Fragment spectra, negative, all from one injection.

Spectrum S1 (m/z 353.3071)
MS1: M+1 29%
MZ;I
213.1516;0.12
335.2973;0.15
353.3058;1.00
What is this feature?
The ion is C22H41O3-. RT = 514 s

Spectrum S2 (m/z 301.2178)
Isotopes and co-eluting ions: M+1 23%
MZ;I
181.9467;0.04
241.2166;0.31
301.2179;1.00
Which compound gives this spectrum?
The ion is C20H29O2-. This scan alone may not settle the call. RT = 514 s

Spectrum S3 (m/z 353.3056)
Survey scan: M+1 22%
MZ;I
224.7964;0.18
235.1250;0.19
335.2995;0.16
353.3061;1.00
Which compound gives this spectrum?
The ion is C22H41O3-. This scan alone may not settle the call. RT = 515 s

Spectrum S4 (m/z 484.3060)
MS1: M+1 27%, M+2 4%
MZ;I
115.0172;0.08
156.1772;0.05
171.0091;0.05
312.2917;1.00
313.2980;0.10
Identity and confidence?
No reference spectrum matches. Candidate ion formulas, none certain: C22H47NO8P-, score 0.28. RT = 519 s

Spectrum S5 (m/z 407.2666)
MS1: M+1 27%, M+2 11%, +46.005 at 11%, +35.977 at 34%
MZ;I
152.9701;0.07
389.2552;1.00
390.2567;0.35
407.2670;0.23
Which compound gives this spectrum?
Best ion formula, uncertain: C20H39O8-. This scan alone may not settle the call. (p = 0.79). RT = 523 s.
Peak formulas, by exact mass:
- 389.2552 = C20H37O7-
- 407.2670 = C20H39O8- (precursor)

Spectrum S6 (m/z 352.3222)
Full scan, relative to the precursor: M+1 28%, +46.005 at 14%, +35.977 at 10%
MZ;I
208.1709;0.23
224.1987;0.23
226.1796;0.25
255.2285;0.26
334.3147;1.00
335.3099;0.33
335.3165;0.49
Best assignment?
The ion is C22H42NO2-. This scan alone may not settle the call. RT = 526 s

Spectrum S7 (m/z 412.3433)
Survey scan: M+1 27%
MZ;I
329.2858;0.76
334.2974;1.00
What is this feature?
The ion is C24H46NO4-. This ion alone may not settle the call. (p = 0.94). RT = 528 s.
Peak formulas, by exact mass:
- 329.2858 = C23H37O-
- 334.2974 = C18H40NO4-

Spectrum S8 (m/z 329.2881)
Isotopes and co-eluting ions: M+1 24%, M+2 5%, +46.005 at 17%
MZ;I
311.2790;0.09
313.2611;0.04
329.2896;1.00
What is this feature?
Best ion formula, uncertain: C20H41OS-. This scan alone may not settle the call. (p = 0.77). RT = 529 s.
Peak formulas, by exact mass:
- 311.2790 = C20H39S-
- 329.2896 = C20H41OS- (precursor)

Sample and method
Species: Asparagopsis taxiformis
Instrument: Bruker timsTOF
Run details: sampling year: 2022; extract: crude extract; material: gametophyte thalli; time: Summer; month: 6; temp: 24
Study: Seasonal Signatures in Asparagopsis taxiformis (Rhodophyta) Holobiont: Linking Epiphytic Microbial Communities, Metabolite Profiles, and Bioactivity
